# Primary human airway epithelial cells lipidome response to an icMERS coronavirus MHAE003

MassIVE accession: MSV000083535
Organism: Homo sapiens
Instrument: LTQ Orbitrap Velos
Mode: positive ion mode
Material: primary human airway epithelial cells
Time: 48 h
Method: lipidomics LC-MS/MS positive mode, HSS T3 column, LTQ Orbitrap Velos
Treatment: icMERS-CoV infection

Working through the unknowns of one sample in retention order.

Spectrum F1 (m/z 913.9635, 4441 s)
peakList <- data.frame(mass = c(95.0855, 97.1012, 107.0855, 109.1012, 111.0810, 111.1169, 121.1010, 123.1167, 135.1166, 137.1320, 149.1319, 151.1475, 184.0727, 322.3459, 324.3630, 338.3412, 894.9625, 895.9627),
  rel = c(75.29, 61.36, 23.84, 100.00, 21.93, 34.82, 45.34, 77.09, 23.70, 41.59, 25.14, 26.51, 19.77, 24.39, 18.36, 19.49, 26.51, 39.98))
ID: Low-mass fragments fit 149.1319 C11H17+, 137.1320 C10H17+, 135.1166 C10H15+, 123.1167 C9H15+, 121.1010 C9H13+, 111.1169 C8H15+, 111.0810 C7H11O+, 109.1012 C8H13+, 107.0855 C8H11+, 97.1012 C7H13+, 95.0855 C7H11+.

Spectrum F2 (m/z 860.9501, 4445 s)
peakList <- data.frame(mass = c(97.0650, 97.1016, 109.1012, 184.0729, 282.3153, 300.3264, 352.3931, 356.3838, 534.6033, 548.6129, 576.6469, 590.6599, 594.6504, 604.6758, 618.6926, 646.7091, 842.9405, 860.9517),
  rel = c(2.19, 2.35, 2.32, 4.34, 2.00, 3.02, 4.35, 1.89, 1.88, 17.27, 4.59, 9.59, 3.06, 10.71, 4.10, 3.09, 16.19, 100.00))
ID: Mass differences fit H2O to 842.9405. Low-mass fragments fit 109.1012 C8H13+, 97.1016 C7H13+.

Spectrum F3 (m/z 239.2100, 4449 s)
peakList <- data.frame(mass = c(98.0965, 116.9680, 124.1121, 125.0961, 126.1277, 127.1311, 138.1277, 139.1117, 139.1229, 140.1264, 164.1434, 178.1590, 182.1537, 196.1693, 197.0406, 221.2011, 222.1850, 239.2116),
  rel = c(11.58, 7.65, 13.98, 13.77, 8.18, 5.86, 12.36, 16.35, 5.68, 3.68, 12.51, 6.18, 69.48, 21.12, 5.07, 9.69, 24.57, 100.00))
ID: C14H27N2O+; most likely C14H26N2O as [M+H]+. No structure assigned.
Assigned peaks: 98.0965 C6H12N+; 124.1121 C8H14N+; 125.0961 C8H13O+; 126.1277 C8H16N+; 138.1277 C9H16N+; 139.1117 C9H15O+; 139.1229 C8H15N2+; 164.1434 C11H18N+ (loss of C3H9NO); 178.1590 C12H20N+ (loss of C2H7NO); 182.1537 C11H20NO+ (loss of C3H7N); 196.1693 C12H22NO+ (loss of C2H5N); 221.2011 C14H25N2+ (loss of H2O); 222.1850 C14H24NO+ (loss of NH3); 239.2116 C14H27N2O+ precursor

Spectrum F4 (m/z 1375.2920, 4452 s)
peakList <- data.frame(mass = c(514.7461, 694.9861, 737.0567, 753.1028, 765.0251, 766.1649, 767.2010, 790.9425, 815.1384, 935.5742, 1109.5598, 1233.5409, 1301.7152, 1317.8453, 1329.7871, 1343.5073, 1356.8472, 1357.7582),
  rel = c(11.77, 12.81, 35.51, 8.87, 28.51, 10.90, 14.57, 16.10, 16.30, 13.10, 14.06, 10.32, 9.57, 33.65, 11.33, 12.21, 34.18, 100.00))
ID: Best ion formula, uncertain: C94H168NO4+. This ion alone may not settle the call. Some main peaks are unassigned, so the spectrum may be mixed.

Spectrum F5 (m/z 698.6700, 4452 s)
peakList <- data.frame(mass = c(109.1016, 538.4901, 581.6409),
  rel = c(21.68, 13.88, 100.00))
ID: Best ion formula, uncertain: C47H86NO2+. The selected precursor is its M+2 isotope peak.

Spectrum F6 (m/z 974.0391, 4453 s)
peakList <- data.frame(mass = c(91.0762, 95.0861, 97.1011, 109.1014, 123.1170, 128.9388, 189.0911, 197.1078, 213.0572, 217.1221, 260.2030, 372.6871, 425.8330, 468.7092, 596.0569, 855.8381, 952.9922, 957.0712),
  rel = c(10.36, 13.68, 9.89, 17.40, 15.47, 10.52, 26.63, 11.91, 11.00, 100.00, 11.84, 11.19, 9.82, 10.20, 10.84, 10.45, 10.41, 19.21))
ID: Low-mass fragments fit 123.1170 C9H15+, 109.1014 C8H13+, 97.1011 C7H13+, 95.0861 C7H11+, 91.0762 C4H11O2+.

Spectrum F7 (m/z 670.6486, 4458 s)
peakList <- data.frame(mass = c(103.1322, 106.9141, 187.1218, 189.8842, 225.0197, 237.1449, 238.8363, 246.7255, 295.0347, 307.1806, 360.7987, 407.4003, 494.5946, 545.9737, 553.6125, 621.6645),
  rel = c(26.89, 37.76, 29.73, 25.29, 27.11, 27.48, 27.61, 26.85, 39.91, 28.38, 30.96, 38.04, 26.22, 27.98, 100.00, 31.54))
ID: Best ion formula, uncertain: C45H84NO2+.

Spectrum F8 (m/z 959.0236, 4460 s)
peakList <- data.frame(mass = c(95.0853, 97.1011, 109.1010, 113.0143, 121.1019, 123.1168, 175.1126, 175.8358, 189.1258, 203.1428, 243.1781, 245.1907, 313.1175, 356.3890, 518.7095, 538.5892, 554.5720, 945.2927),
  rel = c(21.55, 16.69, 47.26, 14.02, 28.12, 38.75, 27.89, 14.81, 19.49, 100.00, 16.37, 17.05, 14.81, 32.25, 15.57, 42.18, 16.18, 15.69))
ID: Low-mass fragments fit 123.1168 C9H15+, 121.1019 C9H13+, 109.1010 C8H13+, 97.1011 C7H13+, 95.0853 C7H11+.

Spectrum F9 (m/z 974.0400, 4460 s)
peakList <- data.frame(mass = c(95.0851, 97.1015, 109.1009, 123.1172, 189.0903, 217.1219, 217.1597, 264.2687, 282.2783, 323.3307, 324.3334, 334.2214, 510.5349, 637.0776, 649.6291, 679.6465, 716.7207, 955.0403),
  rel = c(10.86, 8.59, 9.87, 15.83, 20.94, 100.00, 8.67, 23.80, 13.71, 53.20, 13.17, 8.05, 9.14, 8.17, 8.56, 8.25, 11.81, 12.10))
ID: Low-mass fragments fit 123.1172 C9H15+, 109.1009 C8H13+, 97.1015 C7H13+, 95.0851 C7H11+.

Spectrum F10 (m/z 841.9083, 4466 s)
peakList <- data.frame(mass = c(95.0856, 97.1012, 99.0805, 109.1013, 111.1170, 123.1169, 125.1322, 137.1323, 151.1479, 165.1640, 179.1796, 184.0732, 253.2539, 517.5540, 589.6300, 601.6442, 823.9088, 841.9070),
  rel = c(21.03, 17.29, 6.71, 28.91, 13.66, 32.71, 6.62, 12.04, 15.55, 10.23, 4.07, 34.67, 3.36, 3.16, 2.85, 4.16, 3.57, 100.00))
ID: Low-mass fragments fit 165.1640 C12H21+, 151.1479 C11H19+, 137.1323 C10H17+, 125.1322 C9H17+, 123.1169 C9H15+, 111.1170 C8H15+, 109.1013 C8H13+, 97.1012 C7H13+, 95.0856 C7H11+.

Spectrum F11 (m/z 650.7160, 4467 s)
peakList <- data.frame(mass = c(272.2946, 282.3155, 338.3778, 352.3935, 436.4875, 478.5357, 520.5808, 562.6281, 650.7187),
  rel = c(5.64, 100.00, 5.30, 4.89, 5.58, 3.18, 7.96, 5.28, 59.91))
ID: C44H92NO+; most likely C44H91NO as [M+H]+. No structure assigned.
Assigned peaks: 272.2946 C17H38NO+; 282.3155 C19H40N+; 338.3778 C23H48N+; 352.3935 C24H50N+; 436.4875 C30H62N+; 520.5808 C36H74N+; 562.6281 C39H80N+ (loss of C5H12O); 650.7187 C44H92NO+ precursor

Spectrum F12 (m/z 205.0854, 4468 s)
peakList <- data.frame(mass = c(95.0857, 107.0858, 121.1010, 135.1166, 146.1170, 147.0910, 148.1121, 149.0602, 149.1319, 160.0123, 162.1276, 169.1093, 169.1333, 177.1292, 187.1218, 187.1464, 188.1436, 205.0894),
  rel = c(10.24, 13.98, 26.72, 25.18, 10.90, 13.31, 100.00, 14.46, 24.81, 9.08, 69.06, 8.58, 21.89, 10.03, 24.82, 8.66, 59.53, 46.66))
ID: Low-mass fragments fit 107.0858 C8H11+, 95.0857 C7H11+.

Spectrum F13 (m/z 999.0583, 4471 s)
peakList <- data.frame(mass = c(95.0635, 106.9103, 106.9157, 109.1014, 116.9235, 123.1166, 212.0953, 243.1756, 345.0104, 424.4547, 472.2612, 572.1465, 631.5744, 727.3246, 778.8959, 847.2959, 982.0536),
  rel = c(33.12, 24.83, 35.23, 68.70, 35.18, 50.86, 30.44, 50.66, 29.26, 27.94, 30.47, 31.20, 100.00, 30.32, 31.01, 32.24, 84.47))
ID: Low-mass fragments fit 123.1166 C9H15+, 109.1014 C8H13+.

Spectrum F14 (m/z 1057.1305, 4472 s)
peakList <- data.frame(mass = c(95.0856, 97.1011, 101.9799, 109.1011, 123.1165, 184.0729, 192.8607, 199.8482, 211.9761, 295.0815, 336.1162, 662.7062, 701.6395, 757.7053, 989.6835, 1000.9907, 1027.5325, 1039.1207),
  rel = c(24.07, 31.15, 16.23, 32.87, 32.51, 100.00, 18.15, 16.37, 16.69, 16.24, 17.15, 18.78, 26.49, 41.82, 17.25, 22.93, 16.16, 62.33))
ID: Mass differences fit H2O to 1039.1207. Low-mass fragments fit 123.1165 C9H15+, 109.1011 C8H13+, 97.1011 C7H13+, 95.0856 C7H11+.

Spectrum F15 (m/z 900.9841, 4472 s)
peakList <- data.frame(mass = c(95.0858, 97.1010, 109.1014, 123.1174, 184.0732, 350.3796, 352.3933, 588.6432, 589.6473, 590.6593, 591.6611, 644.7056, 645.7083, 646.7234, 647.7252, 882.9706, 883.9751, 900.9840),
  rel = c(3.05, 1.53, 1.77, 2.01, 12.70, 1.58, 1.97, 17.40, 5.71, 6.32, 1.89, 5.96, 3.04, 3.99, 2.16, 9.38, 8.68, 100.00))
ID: Low-mass fragments fit 123.1174 C9H15+, 109.1014 C8H13+, 97.1010 C7H13+, 95.0858 C7H11+.

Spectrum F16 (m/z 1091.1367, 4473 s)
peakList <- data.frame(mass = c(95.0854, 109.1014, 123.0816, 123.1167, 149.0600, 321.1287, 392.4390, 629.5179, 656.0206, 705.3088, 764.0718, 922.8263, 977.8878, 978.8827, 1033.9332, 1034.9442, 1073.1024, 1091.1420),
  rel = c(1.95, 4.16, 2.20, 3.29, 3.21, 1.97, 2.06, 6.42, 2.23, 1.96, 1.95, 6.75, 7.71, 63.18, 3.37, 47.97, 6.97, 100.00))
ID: Low-mass fragments fit 123.1167 C9H15+, 109.1014 C8H13+.

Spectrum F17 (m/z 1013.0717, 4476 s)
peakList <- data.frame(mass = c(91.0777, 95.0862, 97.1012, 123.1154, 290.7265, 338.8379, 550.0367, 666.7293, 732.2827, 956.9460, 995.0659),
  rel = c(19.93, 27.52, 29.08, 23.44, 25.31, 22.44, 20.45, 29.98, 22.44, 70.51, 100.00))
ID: Mass differences fit H2O to 995.0659. Low-mass fragments fit 97.1012 C7H13+, 95.0862 C7H11+.

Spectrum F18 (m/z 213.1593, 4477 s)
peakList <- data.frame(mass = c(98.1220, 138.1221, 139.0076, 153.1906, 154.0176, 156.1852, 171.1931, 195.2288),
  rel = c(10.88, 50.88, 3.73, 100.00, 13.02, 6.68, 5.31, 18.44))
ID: C11H21N2O2+; most likely C11H20N2O2 as [M+H]+. No structure assigned. Some main peaks are unassigned, so the spectrum may be mixed.

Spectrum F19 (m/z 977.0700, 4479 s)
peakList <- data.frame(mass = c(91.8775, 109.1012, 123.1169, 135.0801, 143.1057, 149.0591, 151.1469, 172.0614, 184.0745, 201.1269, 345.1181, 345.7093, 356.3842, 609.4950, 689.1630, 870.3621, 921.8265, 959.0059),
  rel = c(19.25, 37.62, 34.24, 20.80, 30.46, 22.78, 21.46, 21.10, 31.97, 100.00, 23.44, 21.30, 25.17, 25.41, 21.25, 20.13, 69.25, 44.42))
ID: Low-mass fragments fit 123.1169 C9H15+, 109.1012 C8H13+.

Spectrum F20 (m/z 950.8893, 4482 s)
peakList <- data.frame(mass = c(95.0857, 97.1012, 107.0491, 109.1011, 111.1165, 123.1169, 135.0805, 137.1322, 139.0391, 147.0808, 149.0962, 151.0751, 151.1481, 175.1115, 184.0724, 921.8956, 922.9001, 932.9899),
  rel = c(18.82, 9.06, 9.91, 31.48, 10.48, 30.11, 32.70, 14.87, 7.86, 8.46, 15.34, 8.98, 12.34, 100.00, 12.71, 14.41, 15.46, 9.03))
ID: Mass differences fit CO to 922.9001. Low-mass fragments fit 151.1481 C11H19+, 137.1322 C10H17+, 123.1169 C9H15+, 111.1165 C8H15+, 109.1011 C8H13+, 97.1012 C7H13+, 95.0857 C7H11+.

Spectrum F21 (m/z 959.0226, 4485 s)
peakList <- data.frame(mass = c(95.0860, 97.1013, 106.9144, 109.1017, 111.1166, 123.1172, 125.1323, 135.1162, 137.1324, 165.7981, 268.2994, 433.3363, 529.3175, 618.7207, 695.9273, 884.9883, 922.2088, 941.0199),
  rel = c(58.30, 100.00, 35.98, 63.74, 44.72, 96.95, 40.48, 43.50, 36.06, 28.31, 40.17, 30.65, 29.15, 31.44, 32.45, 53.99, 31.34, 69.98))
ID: Best ion formula, uncertain: C65H132NO2+.
Assigned peaks: 95.0860 C7H11+; 97.1013 C7H13+; 109.1017 C8H13+; 111.1166 C8H15+; 123.1172 C9H15+; 125.1323 C9H17+; 135.1162 C10H15+; 137.1324 C10H17+; 268.2994 C18H38N+; 884.9883 C62H126N+ (loss of C3H6O2); 941.0199 C65H130NO+ (loss of H2O)

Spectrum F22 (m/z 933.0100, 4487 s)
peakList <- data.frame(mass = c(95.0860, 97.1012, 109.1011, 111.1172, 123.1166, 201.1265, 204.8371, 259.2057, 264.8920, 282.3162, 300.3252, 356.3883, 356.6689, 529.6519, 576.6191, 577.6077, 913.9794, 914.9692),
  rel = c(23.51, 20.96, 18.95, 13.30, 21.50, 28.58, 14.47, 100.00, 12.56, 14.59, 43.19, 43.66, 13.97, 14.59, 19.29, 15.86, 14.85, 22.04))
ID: Low-mass fragments fit 123.1166 C9H15+, 111.1172 C8H15+, 109.1011 C8H13+, 97.1012 C7H13+, 95.0860 C7H11+.

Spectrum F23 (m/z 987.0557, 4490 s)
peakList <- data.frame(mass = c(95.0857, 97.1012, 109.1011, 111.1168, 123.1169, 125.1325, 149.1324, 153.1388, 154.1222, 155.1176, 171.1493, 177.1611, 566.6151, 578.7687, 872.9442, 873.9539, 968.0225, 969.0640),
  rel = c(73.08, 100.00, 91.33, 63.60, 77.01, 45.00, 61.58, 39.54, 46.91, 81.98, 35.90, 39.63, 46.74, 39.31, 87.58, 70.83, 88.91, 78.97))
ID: Low-mass fragments fit 153.1388 C9H17N2+, 149.1324 C11H17+, 125.1325 C9H17+, 123.1169 C9H15+, 111.1168 C8H15+, 109.1011 C8H13+, 97.1012 C7H13+, 95.0857 C7H11+.

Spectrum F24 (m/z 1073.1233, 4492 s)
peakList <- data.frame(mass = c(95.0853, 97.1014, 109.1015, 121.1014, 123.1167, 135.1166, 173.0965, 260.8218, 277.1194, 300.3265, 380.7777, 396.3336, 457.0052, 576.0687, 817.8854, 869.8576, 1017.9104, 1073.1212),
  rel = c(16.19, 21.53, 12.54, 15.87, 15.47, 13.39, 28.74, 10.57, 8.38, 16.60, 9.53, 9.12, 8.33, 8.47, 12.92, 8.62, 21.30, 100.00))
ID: Low-mass fragments fit 135.1166 C10H15+, 123.1167 C9H15+, 121.1014 C9H13+, 109.1015 C8H13+, 97.1014 C7H13+, 95.0853 C7H11+.

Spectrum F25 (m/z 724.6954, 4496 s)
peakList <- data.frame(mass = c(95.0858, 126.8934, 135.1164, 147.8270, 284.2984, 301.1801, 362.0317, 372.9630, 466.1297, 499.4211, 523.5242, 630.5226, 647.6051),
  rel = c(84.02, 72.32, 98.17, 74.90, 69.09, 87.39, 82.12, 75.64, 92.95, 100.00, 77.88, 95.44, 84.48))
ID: Best ion formula, uncertain: C49H90NO2+.
